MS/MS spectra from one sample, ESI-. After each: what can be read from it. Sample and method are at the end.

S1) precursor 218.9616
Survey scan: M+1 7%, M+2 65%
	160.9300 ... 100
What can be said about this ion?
The ion is C8H5Cl2O3-. A better scan would help confirm this. Much of the strong signal is not assigned to this ion. RT = 32.0 min Collision energy 35.

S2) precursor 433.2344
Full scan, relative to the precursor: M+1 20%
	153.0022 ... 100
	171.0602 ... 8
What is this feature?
Tentative composition C21H38O7P-. A better scan would help confirm this. Much of the strong signal is not assigned to this ion. RT = 32.0 min Collision energy 35.

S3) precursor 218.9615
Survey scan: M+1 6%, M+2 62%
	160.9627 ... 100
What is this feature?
The ion is C8H5Cl2O3-. Much of the strong signal is not assigned to this ion. RT = 32.0 min Collision energy 35.

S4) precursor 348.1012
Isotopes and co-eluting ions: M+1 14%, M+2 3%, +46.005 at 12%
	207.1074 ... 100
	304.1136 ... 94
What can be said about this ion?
Tentative composition C16H18N3O4S-. A better scan would help confirm this. RT = 32.0 min Collision energy 35.

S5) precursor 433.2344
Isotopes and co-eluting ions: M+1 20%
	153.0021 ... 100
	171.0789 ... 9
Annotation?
Tentative composition C21H38O7P-. A better scan would help confirm this. Much of the strong signal is not assigned to this ion. RT = 32.0 min Collision energy 35.

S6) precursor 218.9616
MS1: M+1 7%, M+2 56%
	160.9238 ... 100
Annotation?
Tentative composition C8H5Cl2O3-. A better scan would help confirm this. Much of the strong signal is not assigned to this ion. RT = 32.0 min Collision energy 35.

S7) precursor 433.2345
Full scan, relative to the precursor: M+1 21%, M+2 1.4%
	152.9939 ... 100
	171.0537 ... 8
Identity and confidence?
Tentative composition C21H38O7P-. A better scan would help confirm this. Much of the strong signal is not assigned to this ion. RT = 32.1 min Collision energy 35.

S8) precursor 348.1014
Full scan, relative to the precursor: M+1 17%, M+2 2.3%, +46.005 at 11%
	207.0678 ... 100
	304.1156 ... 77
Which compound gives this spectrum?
Tentatively Ampicillin, CC1(C)SC2C(NC(=O)C(N)c3ccccc3)C(=O)N2C1C(=O)O or a related isomer (C16H19N3O4S, [M-H]-). A better scan would help confirm this. RT = 32.1 min Collision energy 35.
Structure candidates for C16H19N3O4S [M-H]-, most likely first: Ampicillin, CC1(C)SC2C(NC(=O)C(N)c3ccccc3)C(=O)N2C1C(=O)O, p=0.56; CC1(C)SC2CN(NC(=O)Cc3ccccc3)C(=O)N2C1C(=O)O, p=0.06; Penicillin T, CC1(C)SC2C(NC(=O)Cc3ccc(N)cc3)C(=O)N2C1C(=O)O, p=0.06; cephradine, CC1=C(C(=O)O)N2C(=O)C(NC(=O)C(N)C3=CCC=CC3)C2SC1, p=0.04; other, p=0.28

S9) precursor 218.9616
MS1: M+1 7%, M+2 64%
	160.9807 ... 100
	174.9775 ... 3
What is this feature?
Tentative composition C8H5Cl2O3-. A better scan would help confirm this. Much of the strong signal is not assigned to this ion. RT = 32.1 min Collision energy 35.

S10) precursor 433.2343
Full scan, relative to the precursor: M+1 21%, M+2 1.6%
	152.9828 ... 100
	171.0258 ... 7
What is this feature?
Tentative composition C21H38O7P-. A better scan would help confirm this. RT = 32.1 min Collision energy 35.

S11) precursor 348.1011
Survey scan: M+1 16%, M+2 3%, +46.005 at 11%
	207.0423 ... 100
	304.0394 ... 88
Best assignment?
Tentatively Ampicillin, CC1(C)SC2C(NC(=O)C(N)c3ccccc3)C(=O)N2C1C(=O)O or a related isomer (C16H19N3O4S, [M-H]-). A better scan would help confirm this. RT = 32.1 min Collision energy 35.
Assigned peaks: 207.0423: C9H7N2O4-; 304.0394: C13H10N3O4S- (C3H8 lost)
Structure candidates for C16H19N3O4S [M-H]-, most likely first: Ampicillin, CC1(C)SC2C(NC(=O)C(N)c3ccccc3)C(=O)N2C1C(=O)O, p=0.56; CC1(C)SC2CN(NC(=O)Cc3ccccc3)C(=O)N2C1C(=O)O, p=0.06; Penicillin T, CC1(C)SC2C(NC(=O)Cc3ccc(N)cc3)C(=O)N2C1C(=O)O, p=0.06; cephradine, CC1=C(C(=O)O)N2C(=O)C(NC(=O)C(N)C3=CCC=CC3)C2SC1, p=0.04; other, p=0.28

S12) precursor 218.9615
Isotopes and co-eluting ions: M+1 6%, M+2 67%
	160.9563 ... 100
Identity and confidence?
[M-H]- of C8H6Cl2O3; best candidate, uncertain: 2,4-Dichlorophenoxyacetic acid, O=C(O)COc1ccc(Cl)cc1Cl. Likely class: Benzene and substituted derivatives. RT = 32.1 min Collision energy 35.
Assigned peaks: 160.9563: C6H3Cl2O- (C2H2O2 lost)
Structure candidates for C8H6Cl2O3 [M-H]-, most likely first: 2,4-Dichlorophenoxyacetic acid, O=C(O)COc1ccc(Cl)cc1Cl, p=0.65; other, p=0.35

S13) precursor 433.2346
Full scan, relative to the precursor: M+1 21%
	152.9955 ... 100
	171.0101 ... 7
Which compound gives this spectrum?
Probably LPA 18:2, C21H39O7P, as [M-H]-. RT = 32.1 min Collision energy 35.
Assigned peaks: 152.9955: C3H6O5P-

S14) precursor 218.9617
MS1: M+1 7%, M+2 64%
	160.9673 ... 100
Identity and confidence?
Tentative composition C8H5Cl2O3-. Much of the strong signal is not assigned to this ion. RT = 32.1 min Collision energy 35.

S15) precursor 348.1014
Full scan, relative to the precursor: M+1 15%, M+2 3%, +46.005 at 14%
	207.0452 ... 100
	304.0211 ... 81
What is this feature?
Tentatively Ampicillin, CC1(C)SC2C(NC(=O)C(N)c3ccccc3)C(=O)N2C1C(=O)O or a related isomer (C16H19N3O4S, [M-H]-). A better scan would help confirm this. RT = 32.1 min Collision energy 35.
Structure candidates for C16H19N3O4S [M-H]-, most likely first: Ampicillin, CC1(C)SC2C(NC(=O)C(N)c3ccccc3)C(=O)N2C1C(=O)O, p=0.56; CC1(C)SC2CN(NC(=O)Cc3ccccc3)C(=O)N2C1C(=O)O, p=0.06; Penicillin T, CC1(C)SC2C(NC(=O)Cc3ccc(N)cc3)C(=O)N2C1C(=O)O, p=0.06; cephradine, CC1=C(C(=O)O)N2C(=O)C(NC(=O)C(N)C3=CCC=CC3)C2SC1, p=0.04; other, p=0.28

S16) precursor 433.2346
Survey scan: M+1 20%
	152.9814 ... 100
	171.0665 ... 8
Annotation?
Tentative composition C21H38O7P-. A better scan would help confirm this. Much of the strong signal is not assigned to this ion. RT = 32.1 min Collision energy 35.

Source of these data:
Listed for the study as a whole: Jatropha curcas, blank sample
MS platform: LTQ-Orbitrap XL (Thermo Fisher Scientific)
Run details: dev stage: stage 2; isolate: KDRI2022_SE15_JC0002; tissue: fruit; organism: Jatropha curcas
Study: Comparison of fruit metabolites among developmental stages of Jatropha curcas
